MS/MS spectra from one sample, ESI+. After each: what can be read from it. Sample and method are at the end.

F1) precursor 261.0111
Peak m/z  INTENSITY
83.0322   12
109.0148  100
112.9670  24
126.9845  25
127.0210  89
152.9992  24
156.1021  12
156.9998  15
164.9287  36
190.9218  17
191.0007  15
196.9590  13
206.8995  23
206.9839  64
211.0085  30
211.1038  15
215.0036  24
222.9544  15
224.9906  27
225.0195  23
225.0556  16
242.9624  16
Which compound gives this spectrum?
Losses from the precursor: 2 H2O to 224.9906, CH2O2 to 215.0036. RT 147 s.

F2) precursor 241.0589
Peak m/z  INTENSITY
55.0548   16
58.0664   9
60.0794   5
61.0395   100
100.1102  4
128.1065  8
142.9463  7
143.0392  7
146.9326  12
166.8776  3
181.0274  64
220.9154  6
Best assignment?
Unassigned. RT 161 s.

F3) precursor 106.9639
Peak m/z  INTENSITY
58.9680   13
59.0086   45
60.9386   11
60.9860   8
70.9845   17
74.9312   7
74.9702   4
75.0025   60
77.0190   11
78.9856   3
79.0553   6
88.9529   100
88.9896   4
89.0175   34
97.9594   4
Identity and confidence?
Losses from the precursor: H2O to 88.9529. RT 44 s.

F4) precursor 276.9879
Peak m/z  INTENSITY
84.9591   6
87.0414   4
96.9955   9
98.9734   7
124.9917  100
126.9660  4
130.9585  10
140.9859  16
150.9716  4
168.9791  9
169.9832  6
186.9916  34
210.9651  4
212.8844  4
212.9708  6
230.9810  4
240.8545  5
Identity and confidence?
Reads as inorganic or metal-containing ion. (p = 0.80). RT 138 s.

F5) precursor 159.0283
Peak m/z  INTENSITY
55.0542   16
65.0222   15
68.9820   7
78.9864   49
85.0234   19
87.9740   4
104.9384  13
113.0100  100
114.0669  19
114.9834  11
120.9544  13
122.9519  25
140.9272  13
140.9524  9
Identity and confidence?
Best ion formula, uncertain: C5H4N4NaO+. Much of the strong signal is not assigned to this ion. RT 154 s.

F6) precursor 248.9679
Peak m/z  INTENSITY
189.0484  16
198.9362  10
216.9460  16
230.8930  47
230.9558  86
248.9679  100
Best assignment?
Reads as inorganic or metal-containing ion. A better scan would help confirm this. (p = 0.77). RT 55 s.

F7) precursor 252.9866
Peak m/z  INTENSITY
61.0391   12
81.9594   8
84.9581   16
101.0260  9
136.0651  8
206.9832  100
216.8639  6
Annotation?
Reads as inorganic or metal-containing ion. (p = 0.80). RT 142 s.

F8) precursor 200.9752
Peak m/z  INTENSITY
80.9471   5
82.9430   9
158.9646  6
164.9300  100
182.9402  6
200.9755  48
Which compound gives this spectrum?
Reads as inorganic or metal-containing ion. (p = 0.80). RT 95 s.

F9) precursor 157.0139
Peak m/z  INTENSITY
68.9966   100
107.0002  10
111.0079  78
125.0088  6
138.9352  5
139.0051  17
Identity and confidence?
Likely formula C6H4O5 ([M+H]+, ion C6H5O5+). (p = 0.87). RT 146 s.
Possible structures (probability): 2-hydroxy-6-oxopyran-4-carboxylic acid, O=C(O)c1cc(O)oc(=O)c1 as [M+H]+, p=0.10 | Citric acid, O=C(O)CC(O)(CC(=O)O)C(=O)O as [M+H-2H2O]+, p=0.08 | 4-hydroxy-6-oxopyran-3-carboxylic acid, O=C(O)c1coc(=O)cc1O as [M+H]+, p=0.07 | something else, p=0.75
Peak formulas, by exact mass: 111.0079: C5H3O3+ | 68.9966: C3HO2+

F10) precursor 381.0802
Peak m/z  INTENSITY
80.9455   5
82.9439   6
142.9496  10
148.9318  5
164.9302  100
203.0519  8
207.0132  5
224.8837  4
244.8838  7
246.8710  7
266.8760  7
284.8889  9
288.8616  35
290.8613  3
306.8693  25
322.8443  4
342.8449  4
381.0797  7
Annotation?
Reads as inorganic or metal-containing ion. (p = 0.80). RT 86 s.

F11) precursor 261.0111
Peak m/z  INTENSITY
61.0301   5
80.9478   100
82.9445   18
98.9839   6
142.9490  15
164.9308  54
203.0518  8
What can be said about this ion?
Reads as inorganic or metal-containing ion. (p = 0.80). RT 79 s.

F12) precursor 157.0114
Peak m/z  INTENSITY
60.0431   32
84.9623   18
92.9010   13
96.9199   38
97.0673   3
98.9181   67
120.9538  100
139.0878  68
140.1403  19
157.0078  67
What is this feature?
Not annotated. RT 93 s.

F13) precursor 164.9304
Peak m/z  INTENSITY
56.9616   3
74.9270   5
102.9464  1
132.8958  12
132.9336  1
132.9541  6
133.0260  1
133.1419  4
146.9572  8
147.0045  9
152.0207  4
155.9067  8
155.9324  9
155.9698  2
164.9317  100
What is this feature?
Reads as inorganic or metal-containing ion. A better scan would help confirm this. (p = 0.75). RT 161 s.

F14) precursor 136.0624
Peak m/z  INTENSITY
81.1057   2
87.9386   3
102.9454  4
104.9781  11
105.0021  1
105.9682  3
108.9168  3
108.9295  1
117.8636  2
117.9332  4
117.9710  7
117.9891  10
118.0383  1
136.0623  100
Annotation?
Best ion formula, uncertain: C5H6N5+. A better scan would help confirm this. RT 129 s.

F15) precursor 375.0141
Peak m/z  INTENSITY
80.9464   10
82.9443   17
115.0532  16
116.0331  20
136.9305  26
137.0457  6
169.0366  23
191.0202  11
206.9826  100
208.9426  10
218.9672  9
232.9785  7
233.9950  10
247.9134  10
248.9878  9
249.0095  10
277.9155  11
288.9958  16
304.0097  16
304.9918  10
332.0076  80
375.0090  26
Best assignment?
Losses from the precursor: HNCO to 332.0076. RT 144 s.

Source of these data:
Source: Mus musculus
MS platform: 6545 Q-TOF LC/MS
This injection: material: bronchoalveolar lavage fluid; extract: chloroform-methanol-water (1:3:1); latitude and longitude as deposited: 40.00 N, 83.02 W; treatment: ARDS, LPS; health: ARDS
Dataset: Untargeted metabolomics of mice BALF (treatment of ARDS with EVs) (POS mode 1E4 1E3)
